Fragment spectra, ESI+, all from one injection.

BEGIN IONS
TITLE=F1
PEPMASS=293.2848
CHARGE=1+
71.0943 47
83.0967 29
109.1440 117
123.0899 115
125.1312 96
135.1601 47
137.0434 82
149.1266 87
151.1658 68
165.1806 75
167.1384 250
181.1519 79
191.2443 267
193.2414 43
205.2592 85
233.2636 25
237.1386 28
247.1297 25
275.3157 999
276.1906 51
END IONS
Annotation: Composition C20H37O+; not identified further. This scan alone may not settle the call. Some main peaks are unassigned, so the spectrum may be mixed. Retention time: 27.4 min.

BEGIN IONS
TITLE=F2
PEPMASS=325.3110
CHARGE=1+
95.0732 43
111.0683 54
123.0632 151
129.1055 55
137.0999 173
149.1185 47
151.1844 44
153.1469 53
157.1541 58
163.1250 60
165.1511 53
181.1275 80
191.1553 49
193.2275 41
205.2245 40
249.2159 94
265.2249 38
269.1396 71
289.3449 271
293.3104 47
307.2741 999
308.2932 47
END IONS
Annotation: Composition C21H41O2+; not identified further. This scan alone may not settle the call. Some main peaks are unassigned, so the spectrum may be mixed. Retention time: 26.5 min.

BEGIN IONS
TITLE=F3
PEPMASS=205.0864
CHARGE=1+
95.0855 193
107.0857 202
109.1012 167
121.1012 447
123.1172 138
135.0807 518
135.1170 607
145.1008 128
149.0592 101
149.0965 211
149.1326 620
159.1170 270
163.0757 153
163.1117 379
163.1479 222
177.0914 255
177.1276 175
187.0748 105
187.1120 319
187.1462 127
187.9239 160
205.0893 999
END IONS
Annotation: Composition C12H13O3+; not identified further. Retention time: 28.1 min.

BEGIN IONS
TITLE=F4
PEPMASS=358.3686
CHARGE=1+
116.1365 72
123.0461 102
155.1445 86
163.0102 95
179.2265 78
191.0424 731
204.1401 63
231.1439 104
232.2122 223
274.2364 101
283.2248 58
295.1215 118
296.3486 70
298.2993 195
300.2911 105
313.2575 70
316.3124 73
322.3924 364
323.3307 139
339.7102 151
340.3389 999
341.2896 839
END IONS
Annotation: Best ion formula, uncertain: C22H48NO2+. Retention time: 30.0 min.

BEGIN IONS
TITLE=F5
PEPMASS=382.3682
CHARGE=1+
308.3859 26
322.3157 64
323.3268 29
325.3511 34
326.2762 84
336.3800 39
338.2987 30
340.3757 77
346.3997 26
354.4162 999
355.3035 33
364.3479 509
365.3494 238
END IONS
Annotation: Best ion formula, uncertain: C24H48NO2+. This scan alone may not settle the call. Some main peaks are unassigned, so the spectrum may be mixed. Retention time: 27.8 min.

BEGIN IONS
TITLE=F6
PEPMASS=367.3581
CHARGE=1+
95.0857 638 C7H11+
97.1013 463 C7H13+
107.0855 147 C8H11+
109.1013 999 C8H13+
111.1171 434 C8H15+
112.1121 91
113.0961 76 C7H13O+
121.1012 196 C9H13+
123.1170 854 C9H15+
125.1329 134 C9H17+
127.1118 81 C8H15O+
135.1172 138 C10H15+
137.1326 470 C10H17+
139.1116 80 C9H15O+
141.1273 137 C9H17O+
149.1326 165 C11H17+
151.1481 363 C11H19+
163.1484 126 C12H19+
165.1639 149 C12H21+
177.1646 95 C13H21+
191.1789 103 C14H23+
322.3100 90
END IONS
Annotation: Tentatively the lipid FA 24:1 (C24H46O2, [M+H]+). This scan alone may not settle the call. Estimated probability 0.65. Retention time: 27.7 min.

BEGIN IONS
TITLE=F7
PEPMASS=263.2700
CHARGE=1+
109.1013 21
123.1171 22
132.1383 999 C7H18NO+
146.1542 21
245.2261 22
END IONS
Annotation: Best ion formula, uncertain: C14H35N2O2+. This scan alone may not settle the call. Estimated probability 0.59. Retention time: 28.5 min.

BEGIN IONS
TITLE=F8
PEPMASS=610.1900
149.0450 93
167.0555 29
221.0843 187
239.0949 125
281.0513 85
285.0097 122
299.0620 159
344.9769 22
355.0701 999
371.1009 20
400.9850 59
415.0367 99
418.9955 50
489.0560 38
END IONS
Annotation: Reads as siloxane background ion. Estimated probability 0.95. Retention time: 27.5 min.

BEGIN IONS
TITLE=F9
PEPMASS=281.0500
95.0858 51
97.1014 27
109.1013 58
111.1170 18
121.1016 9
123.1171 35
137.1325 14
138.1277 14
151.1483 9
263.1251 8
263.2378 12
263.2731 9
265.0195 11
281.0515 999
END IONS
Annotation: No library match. No formula scored well. Low-mass fragments fit 95.0858 C7H11+. Retention time: 27.8 min.

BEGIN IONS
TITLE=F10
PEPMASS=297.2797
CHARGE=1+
95.0857 344 C7H11+
97.0650 131 C6H9O+
97.1014 380 C7H13+
107.0857 146 C8H11+
109.1013 300 C8H13+
111.0807 132 C7H11O+
111.1170 268 C8H15+
121.1013 267 C9H13+
123.1170 168 C9H15+
125.0962 154 C8H13O+
135.1169 399 C10H15+
137.1326 115 C10H17+
139.1118 186 C9H15O+
149.1326 373 C11H17+
153.1275 148 C10H17O+
163.1482 311 C12H19+
177.1640 225
191.1796 168
247.2421 999 C18H31+
265.2527 642 C18H33O+
279.2682 268 C19H35O+
297.2783 935 C19H37O2+ (precursor)
END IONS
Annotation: Ion C19H37O2+, likely [M+H]+ of C19H36O2; structure open. Likely class: Fatty Acyls. Estimated probability 0.97. Retention time: 26.7 min.

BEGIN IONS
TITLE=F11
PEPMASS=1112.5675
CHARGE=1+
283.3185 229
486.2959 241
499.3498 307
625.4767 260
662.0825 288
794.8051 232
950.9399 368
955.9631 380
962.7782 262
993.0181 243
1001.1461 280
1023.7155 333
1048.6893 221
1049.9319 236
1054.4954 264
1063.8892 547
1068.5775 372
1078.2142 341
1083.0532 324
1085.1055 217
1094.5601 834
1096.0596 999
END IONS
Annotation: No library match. No formula scored well. Precursor loses H2O to 1094.5601, CO2 to 1068.5775. Retention time: 28.7 min.

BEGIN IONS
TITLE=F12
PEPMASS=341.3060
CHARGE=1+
95.0858 105 C7H11+
97.1014 57 C7H13+
103.0755 14 C5H11O2+
109.1014 81 C8H13+
111.1170 39 C8H15+
112.0995 6
114.0916 8
117.0913 7 C6H13O2+
123.1170 47 C9H15+
125.1327 7 C9H17+
137.1326 22 C10H17+
151.1482 10 C11H19+
153.1385 12
154.1229 9
155.1180 28
170.1415 20
209.0784 6
228.2323 21
249.2580 9 C18H33+
267.2684 28 C18H35O+
285.2791 110 C18H37O2+
341.3052 999 C21H41O3+ (precursor)
END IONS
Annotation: Likely the lipid MG 18:0 (C21H42O4, [M+H-H2O]+). Estimated probability 0.82. Retention time: 30.1 min.

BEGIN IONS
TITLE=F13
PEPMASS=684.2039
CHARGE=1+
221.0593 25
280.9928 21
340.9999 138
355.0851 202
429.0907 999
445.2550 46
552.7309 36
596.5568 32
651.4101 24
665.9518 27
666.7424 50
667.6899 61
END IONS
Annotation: Reads as siloxane background ion. This scan alone may not settle the call. Estimated probability 0.93. Retention time: 26.5 min.

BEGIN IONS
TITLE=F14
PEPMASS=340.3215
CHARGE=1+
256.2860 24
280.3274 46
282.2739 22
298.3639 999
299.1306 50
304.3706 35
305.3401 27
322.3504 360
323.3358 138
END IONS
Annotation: Best ion formula, uncertain: C21H42NO2+. This scan alone may not settle the call. Some main peaks are unassigned, so the spectrum may be mixed. Retention time: 27.8 min.

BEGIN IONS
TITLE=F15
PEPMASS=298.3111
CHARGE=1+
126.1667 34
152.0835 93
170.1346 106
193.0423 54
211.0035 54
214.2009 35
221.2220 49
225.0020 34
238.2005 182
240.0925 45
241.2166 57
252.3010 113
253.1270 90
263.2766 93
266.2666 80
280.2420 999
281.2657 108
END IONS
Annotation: Best ion formula, uncertain: C19H40NO+. Retention time: 29.9 min.

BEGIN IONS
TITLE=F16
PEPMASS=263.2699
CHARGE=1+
123.1170 23
132.1385 999 C7H18NO+
245.2268 23
END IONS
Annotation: Best ion formula, uncertain: C14H35N2O2+. This scan alone may not settle the call. Estimated probability 0.68. Retention time: 27.2 min.

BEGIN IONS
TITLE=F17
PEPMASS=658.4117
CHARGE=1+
133.0649 121 C9H9O+
135.0805 501 C9H11O+
173.0961 25
189.1274 66 C13H17O+
191.1069 26
285.1487 999 C18H21O3+
341.2112 986 C22H29O3+
END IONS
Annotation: Ion C41H56NO6+, likely [M+NH4]+ of C41H52O6; structure open. Likely class: Benzene and substituted derivatives. Estimated probability 0.87. Retention time: 28.4 min.
Ranked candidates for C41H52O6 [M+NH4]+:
CC(C)(C)c1ccc(OCC(O)COc2ccc(C(C)(C)c3ccc(OCC(O)COc4ccc(C(C)(C)C)cc4)cc3)cc2)cc1 (in silico): 0.22
other: 0.78

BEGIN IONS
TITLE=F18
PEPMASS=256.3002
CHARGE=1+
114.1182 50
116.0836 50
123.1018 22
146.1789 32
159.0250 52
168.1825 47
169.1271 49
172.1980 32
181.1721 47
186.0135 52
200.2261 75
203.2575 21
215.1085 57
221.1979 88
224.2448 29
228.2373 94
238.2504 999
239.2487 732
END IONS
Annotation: Best ion formula, uncertain: C17H38N+. This scan alone may not settle the call. Some main peaks are unassigned, so the spectrum may be mixed. Retention time: 30.0 min.

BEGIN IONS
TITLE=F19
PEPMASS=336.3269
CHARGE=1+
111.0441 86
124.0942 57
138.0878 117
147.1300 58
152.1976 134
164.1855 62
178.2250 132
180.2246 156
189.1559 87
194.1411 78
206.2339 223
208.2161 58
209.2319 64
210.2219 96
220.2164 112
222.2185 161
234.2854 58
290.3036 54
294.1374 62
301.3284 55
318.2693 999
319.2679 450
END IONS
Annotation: Best ion formula, uncertain: C22H42NO+. This scan alone may not settle the call. Retention time: 28.3 min.

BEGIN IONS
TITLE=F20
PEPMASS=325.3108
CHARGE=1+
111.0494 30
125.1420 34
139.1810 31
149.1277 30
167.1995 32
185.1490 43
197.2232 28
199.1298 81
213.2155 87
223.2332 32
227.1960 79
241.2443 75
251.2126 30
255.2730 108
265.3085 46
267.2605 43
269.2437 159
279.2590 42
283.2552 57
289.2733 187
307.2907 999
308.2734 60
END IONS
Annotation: Composition C21H41O2+; not identified further. This scan alone may not settle the call. Some main peaks are unassigned, so the spectrum may be mixed. Retention time: 29.8 min.

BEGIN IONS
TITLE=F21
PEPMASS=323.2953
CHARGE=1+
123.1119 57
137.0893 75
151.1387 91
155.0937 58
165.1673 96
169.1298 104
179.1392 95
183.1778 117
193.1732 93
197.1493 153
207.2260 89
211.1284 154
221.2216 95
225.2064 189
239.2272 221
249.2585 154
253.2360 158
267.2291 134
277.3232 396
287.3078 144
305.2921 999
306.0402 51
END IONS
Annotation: Composition C21H39O2+; not identified further. This scan alone may not settle the call. Some main peaks are unassigned, so the spectrum may be mixed. Retention time: 28.3 min.

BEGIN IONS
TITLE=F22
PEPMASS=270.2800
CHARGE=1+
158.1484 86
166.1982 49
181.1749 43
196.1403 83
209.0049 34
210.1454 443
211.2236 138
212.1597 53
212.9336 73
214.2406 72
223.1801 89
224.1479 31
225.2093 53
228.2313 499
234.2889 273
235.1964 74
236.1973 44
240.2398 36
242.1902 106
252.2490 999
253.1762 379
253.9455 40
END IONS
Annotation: Best ion formula, uncertain: C17H36NO+. This scan alone may not settle the call. Retention time: 28.7 min.

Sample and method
Sample origin: Homo sapiens
Acquired on: LTQ Orbitrap Velos
Treatment: icMERS-CoV infection
Time: 12 h
Method: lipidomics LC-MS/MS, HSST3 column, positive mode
Material: primary lung fibroblasts
Dataset: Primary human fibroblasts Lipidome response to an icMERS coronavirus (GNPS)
